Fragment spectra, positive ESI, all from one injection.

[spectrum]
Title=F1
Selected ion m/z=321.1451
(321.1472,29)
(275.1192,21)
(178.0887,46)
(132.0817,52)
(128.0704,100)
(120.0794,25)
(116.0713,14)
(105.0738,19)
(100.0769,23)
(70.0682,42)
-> C16H21N2O5+; most likely C16H20N2O5 as [M+H]+. No structure assigned. A better scan would help confirm this. (p = 0.90). Retention time: 8.5 min.
Structure candidates for C16H20N2O5 [M+H]+, most likely first: O=C(CN1CCCC1C(=O)O)NC(Cc1ccccc1)C(=O)O (in silico), p=17% | other, p=83%
Fragment ions: 100.0769 = C5H10NO+ | 116.0713 = C5H10NO2+ | 128.0704 = C6H10NO2+ loss of C10H11NO3 | 132.0817 = C9H10N+ loss of C7H11NO5 | 321.1472 = C16H21N2O5+ (precursor)

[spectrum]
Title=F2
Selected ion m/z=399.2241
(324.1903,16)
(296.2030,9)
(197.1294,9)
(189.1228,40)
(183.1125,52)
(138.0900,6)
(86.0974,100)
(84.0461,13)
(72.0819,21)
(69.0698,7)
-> C18H31N4O6+; most likely C18H30N4O6 as [M+H]+. No structure assigned. (p = 0.85). Retention time: 8.5 min.
Fragment ions: 69.0698 = C5H9+ | 72.0819 = C4H10N+ | 86.0974 = C5H12N+ | 183.1125 = C9H15N2O2+ | 189.1228 = C8H17N2O3+ | 197.1294 = C10H17N2O2+ | 324.1903 = C16H26N3O4+ loss of C2H5NO2

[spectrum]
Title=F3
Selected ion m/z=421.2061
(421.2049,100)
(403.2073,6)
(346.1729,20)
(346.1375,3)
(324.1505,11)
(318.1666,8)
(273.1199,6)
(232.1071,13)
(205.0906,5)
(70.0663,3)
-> C18H30N4NaO6+; most likely C18H30N4O6 as [M+Na]+. No structure assigned. Another ion of the same compound would help confirm this. (p = 0.81). Retention time: 8.5 min.
Fragment ions: 70.0663 = C4H8N+ | 205.0906 = C4H14N4NaO4+ | 346.1375 = C15H21N3NaO5+ loss of C3H9NO | 346.1729 = C16H25N3NaO4+ loss of C2H5NO2 | 421.2049 = C18H30N4NaO6+ (precursor)

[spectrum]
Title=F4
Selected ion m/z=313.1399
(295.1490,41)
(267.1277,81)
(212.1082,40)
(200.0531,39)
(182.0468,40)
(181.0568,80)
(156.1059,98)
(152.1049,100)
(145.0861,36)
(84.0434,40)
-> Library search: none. No confident formula. Retention time: 8.5 min.

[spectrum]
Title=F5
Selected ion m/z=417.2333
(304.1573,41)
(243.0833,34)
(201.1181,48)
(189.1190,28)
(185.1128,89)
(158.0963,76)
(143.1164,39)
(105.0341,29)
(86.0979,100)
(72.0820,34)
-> Tentative composition C18H33N4O7+. Another ion of the same compound would help confirm this. (p = 0.87). Retention time: 8.5 min.
Fragment ions: 72.0820 = C4H10N+ | 105.0341 = C7H5O+ | 158.0963 = C11H12N+

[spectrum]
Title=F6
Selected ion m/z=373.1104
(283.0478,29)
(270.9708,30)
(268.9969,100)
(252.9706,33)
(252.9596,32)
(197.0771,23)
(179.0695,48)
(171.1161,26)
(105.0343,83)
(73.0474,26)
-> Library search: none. No confident formula. Retention time: 8.5 min.

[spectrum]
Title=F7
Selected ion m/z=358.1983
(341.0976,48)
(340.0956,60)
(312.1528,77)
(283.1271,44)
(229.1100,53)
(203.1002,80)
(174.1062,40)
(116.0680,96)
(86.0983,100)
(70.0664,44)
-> Tentative composition C16H28N3O6+. The call may need more than this one scan. Retention time: 8.5 min.

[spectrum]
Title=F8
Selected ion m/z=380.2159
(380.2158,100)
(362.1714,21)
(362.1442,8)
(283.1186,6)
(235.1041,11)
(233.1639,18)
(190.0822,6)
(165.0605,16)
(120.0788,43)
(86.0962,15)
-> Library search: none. No confident formula. Low-mass fragments fit 86.0962 C5H12N+. Often a marker: 86.0962 (leucine or isoleucine immonium); isomers are possible. Retention time: 8.5 min.

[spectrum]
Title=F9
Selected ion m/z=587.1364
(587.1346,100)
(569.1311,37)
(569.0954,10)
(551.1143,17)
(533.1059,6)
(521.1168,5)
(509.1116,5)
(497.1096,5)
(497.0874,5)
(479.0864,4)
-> Likely Schaftoside, O=c1cc(-c2ccc(O)cc2)oc2c(C3OCC(O)C(O)C3O)c(O)c(C3OC(CO)C(O)C(O)C3O)c(O)c12 or a close isomer (C26H28O14, [M+Na]+). (p = 0.88). Retention time: 8.5 min.
Structure candidates for C26H28O14 [M+Na]+, most likely first: Schaftoside, O=c1cc(-c2ccc(O)cc2)oc2c(C3OCC(O)C(O)C3O)c(O)c(C3OC(CO)C(O)C(O)C3O)c(O)c12, p=38% | Isoschaftoside, O=c1cc(-c2ccc(O)cc2)oc2c(C3OC(CO)C(O)C(O)C3O)c(O)c(C3OCC(O)C(O)C3O)c(O)c12, p=11% | COc1ccc(-c2cc(=O)c3c(O)c(C4OCC(O)C(O)C4O)c(O)c(C4OCC(O)C(O)C4O)c3o2)cc1O, p=3% | other, p=48%
Fragment ions: 509.1116 = C26H21O11+ loss of H7NaO3 | 569.1311 = C26H26NaO13+ loss of H2O | 587.1346 = C26H28NaO14+ (precursor)

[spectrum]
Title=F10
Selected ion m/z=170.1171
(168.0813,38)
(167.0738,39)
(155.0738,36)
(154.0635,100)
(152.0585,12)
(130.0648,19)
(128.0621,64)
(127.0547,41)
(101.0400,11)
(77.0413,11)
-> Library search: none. No confident formula. Retention time: 8.5 min.

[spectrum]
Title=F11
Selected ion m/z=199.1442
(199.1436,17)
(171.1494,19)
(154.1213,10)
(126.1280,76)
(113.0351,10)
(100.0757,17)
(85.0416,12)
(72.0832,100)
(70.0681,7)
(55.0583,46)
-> Composition C10H19N2O2+; not identified further. A better scan would help confirm this. Much of the strong signal is not assigned to this ion. Retention time: 8.5 min.

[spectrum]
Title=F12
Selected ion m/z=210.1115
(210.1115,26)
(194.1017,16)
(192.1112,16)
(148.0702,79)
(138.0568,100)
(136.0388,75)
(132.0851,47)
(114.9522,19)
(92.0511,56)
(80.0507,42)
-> C11H16NO3+; most likely C11H15NO3 as [M+H]+. No structure assigned. Much of the strong signal is not assigned to this ion. Retention time: 8.5 min.

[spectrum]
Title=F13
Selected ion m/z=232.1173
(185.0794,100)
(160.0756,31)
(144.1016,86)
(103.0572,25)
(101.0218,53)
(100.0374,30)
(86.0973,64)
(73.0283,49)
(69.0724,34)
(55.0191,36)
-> C10H18NO5+; most likely C10H17NO5 as [M+H]+. No structure assigned. Retention time: 8.5 min.

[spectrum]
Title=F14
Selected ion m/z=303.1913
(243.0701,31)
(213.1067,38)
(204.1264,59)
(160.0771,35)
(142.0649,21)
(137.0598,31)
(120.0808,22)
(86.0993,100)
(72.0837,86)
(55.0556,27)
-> Tentative composition C14H27N2O5+. Much of the strong signal is not assigned to this ion. Retention time: 8.5 min.

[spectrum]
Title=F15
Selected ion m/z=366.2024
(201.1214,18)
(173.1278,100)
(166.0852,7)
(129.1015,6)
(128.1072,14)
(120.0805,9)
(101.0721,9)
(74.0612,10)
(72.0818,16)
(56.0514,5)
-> Tentatively Thr-Val-Phe, CC(C)C(NC(=O)C(N)C(C)O)C(=O)NC(Cc1ccccc1)C(=O)O or a related isomer (C18H27N3O5, [M+H]+). Class: Polypeptides. (p = 0.52). Retention time: 8.5 min.
Structure candidates for C18H27N3O5 [M+H]+, most likely first: Thr-Val-Phe, CC(C)C(NC(=O)C(N)C(C)O)C(=O)NC(Cc1ccccc1)C(=O)O, p=52% | other, p=48%
Fragment ions: 72.0818 = C4H10N+ | 74.0612 = C3H8NO+ | 101.0721 = C4H9N2O+ | 120.0805 = C8H10N+ | 128.1072 = C7H14NO+ | 129.1015 = C6H13N2O+ | 166.0852 = C9H12NO2+ | 173.1278 = C8H17N2O2+ loss of C10H11NO3

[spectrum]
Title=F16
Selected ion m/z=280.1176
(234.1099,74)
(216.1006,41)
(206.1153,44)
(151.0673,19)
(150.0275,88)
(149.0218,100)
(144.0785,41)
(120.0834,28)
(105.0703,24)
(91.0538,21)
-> C14H18NO5+; most likely C14H17NO5 as [M+H]+. No structure assigned. Retention time: 8.6 min.

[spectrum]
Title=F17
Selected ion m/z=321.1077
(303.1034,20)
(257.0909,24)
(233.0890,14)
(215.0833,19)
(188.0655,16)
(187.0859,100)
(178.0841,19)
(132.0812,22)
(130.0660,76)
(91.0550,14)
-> C15H17N2O6+; most likely C15H16N2O6 as [M+H]+. No structure assigned. (p = 0.83). Retention time: 8.6 min.
Fragment ions: 91.0550 = C7H7+ | 130.0660 = C9H8N+ loss of C6H9NO6 | 132.0812 = C9H10N+ loss of C6H7NO6 | 187.0859 = C11H11N2O+ loss of C4H6O5 | 215.0833 = C12H11N2O2+ loss of C3H6O4 | 257.0909 = C14H13N2O3+ loss of CH2O2 + H2O

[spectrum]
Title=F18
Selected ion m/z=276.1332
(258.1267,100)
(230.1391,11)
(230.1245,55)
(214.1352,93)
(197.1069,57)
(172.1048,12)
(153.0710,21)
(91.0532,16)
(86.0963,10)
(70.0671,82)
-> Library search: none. No confident formula. Low-mass fragments fit 86.0963 C5H12N+. Retention time: 8.6 min.

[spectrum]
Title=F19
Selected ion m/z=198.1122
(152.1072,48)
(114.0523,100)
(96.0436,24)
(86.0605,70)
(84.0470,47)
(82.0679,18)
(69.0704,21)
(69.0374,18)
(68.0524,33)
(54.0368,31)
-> Tentative composition C10H16NO3+. A better scan would help confirm this. Much of the strong signal is not assigned to this ion. Retention time: 8.7 min.

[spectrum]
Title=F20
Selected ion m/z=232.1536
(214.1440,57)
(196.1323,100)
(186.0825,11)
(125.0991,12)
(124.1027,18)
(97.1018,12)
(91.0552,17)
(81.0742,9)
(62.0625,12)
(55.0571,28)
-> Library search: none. Formula candidates: C11H22NO4+ 0.93. The first would be C11H21NO4 as [M+H]+. Under C11H22NO4+: assigned ions: 214.1440 C11H20NO3+, 196.1323 C11H18NO2+, 97.1018 C7H13+, 91.0552 C7H7+. Mass differences fit H2O to 214.1440, 2 H2O to 196.1323. Retention time: 8.7 min.

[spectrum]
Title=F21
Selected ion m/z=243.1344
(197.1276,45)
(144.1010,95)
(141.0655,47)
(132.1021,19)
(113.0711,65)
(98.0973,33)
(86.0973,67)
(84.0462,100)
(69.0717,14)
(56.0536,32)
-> Tentative composition C11H19N2O4+. Possibly formed in the source. (p = 0.82). Retention time: 8.7 min.
Fragment ions: 86.0973 = C5H12N+ loss of C6H7NO4 | 98.0973 = C6H12N+ loss of C5H7NO4 | 113.0711 = C5H9N2O+ loss of C6H10O3 | 132.1021 = C6H14NO2+ loss of C5H5NO2 | 141.0655 = C6H9N2O2+ loss of C5H10O2 | 144.1010 = C7H14NO2+ loss of C4H5NO2 | 197.1276 = C10H17N2O2+ loss of CH2O2

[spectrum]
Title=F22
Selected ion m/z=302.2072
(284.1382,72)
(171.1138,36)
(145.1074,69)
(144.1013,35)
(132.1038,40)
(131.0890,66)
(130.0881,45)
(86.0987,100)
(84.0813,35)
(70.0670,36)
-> C14H28N3O4+; most likely C14H27N3O4 as [M+H]+. No structure assigned. Retention time: 8.7 min.

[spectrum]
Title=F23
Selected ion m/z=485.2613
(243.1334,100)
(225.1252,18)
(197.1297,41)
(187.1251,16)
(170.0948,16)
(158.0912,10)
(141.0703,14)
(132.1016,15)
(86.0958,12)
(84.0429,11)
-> Tentative composition C22H37N4O8+. (p = 0.90). Retention time: 8.7 min.
Fragment ions: 86.0958 = C5H12N+ | 132.1016 = C6H14NO2+ | 141.0703 = C11H9+ | 197.1297 = C10H17N2O2+ | 225.1252 = C11H17N2O3+ | 243.1334 = C11H19N2O4+

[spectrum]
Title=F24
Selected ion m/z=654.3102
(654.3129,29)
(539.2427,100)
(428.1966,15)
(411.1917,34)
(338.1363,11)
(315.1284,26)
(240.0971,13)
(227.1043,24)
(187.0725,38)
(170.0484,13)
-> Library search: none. No confident formula. Retention time: 8.7 min.

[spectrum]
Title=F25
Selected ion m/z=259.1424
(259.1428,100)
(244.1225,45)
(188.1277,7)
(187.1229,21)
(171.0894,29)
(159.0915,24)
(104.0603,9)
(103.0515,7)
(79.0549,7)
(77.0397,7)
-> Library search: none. No confident formula. Low-mass fragments fit 159.0915 C10H11N2+, 79.0549 C6H7+, 77.0397 C6H5+. Often a marker: 159.0915 (tryptophan immonium); isomers are possible. Retention time: 8.7 min.

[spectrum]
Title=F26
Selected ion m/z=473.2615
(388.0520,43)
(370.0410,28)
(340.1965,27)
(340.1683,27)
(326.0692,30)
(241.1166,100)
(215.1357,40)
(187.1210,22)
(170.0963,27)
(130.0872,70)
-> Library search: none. No confident formula. Low-mass fragments fit 170.0963 C12H12N+, 130.0872 C6H12NO2+. Retention time: 8.7 min.

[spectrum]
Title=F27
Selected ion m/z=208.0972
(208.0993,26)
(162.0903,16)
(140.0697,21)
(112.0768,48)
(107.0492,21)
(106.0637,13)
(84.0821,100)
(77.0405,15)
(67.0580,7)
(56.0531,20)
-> Tentative composition C11H14NO3+. The call may need more than this one scan. (p = 0.72). Retention time: 8.7 min.
Structure candidates for C11H13NO3 [M+H]+, most likely first: 1-[2-(furan-2-yl)-2-oxoethyl]piperidin-2-one, O=C(CN1CCCCC1=O)c1ccco1, p=48% | other, p=52%
Fragment ions: 84.0821 = C5H10N+ loss of C6H4O3 | 107.0492 = C7H7O+ loss of C4H7NO2 | 112.0768 = C6H10NO+ loss of C5H4O2 | 140.0697 = C7H10NO2+ loss of C4H4O | 162.0903 = C10H12NO+ loss of CH2O2 | 208.0993 = C11H14NO3+ (precursor)

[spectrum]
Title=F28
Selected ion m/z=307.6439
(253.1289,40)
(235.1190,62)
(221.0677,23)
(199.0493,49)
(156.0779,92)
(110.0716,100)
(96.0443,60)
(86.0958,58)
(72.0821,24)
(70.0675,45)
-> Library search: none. No confident formula. Low-mass fragments fit 86.0958 C5H12N+. Often a marker: 86.0958 (leucine or isoleucine immonium); isomers are possible. Retention time: 8.7 min.

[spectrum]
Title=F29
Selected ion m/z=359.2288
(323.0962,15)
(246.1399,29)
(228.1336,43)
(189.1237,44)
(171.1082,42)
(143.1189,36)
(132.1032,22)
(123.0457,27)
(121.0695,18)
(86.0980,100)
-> Tentative composition C16H31N4O5+. Retention time: 8.7 min.

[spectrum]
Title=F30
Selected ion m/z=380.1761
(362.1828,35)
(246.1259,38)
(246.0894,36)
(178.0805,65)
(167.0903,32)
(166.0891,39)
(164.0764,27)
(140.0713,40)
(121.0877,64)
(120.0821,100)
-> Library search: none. No confident formula. Low-mass fragments fit 120.0821 C8H10N+. Often a marker: 120.0821 (phenylalanine immonium); isomers are possible. Retention time: 8.7 min.

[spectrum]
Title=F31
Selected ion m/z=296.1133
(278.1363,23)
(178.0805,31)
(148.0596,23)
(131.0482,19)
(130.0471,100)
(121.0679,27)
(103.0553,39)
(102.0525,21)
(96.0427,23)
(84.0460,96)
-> Tentative composition C14H18NO6+. Retention time: 8.7 min.

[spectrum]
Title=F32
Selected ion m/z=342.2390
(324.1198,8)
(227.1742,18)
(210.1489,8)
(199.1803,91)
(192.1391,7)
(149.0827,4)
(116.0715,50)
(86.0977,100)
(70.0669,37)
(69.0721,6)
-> Tentatively Ile-Ile-Pro, CCC(C)C(N)C(=O)NC(C(=O)N1CCCC1C(=O)O)C(C)CC or a related isomer (C17H31N3O4, [M+H]+). Class: Carboxylic acids and derivatives. (p = 0.52). Retention time: 8.7 min.
Structure candidates for C17H31N3O4 [M+H]+, most likely first: Ile-Ile-Pro, CCC(C)C(N)C(=O)NC(C(=O)N1CCCC1C(=O)O)C(C)CC, p=12% | Ile-Leu-Pro, CCC(C)C(N)C(=O)NC(CC(C)C)C(=O)N1CCCC1C(=O)O, p=8% | Leu-Ile-Pro, CCC(C)C(NC(=O)C(N)CC(C)C)C(=O)N1CCCC1C(=O)O, p=5% | Leu-Leu-Pro, CC(C)CC(N)C(=O)NC(CC(C)C)C(=O)N1CCCC1C(=O)O, p=5% | other, p=70%
Fragment ions: 86.0977 = C5H12N+ | 116.0715 = C5H10NO2+ | 192.1391 = C12H18NO+ loss of C5H14N2O3 | 199.1803 = C11H23N2O+ loss of C6H9NO3 | 210.1489 = C12H20NO2+ loss of C5H12N2O2 | 227.1742 = C12H23N2O2+ loss of C5H9NO2

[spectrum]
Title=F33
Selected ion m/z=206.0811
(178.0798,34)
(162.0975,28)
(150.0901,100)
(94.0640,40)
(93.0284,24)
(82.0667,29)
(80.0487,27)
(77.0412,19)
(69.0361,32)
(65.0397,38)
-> C11H12NO3+; most likely C11H11NO3 as [M+H]+. No structure assigned. (p = 0.81). Retention time: 8.8 min.
Fragment ions: 65.0397 = C5H5+ loss of C6H7NO3 | 80.0487 = C5H6N+ loss of C6H6O3 | 94.0640 = C6H8N+ loss of C5H4O3 | 150.0901 = C9H12NO+ loss of C2O2

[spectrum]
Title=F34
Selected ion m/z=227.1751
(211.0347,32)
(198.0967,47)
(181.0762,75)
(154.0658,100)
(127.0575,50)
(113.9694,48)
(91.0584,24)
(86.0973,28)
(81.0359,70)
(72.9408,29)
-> Tentative composition C12H23N2O2+. The call may need more than this one scan. Much of the strong signal is not assigned to this ion. Retention time: 8.8 min.

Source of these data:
Source given for the study: vinegar
Acquired on: Agilent 5977B,  TripleTOF5600
This injection: material: commercial vinegar
Data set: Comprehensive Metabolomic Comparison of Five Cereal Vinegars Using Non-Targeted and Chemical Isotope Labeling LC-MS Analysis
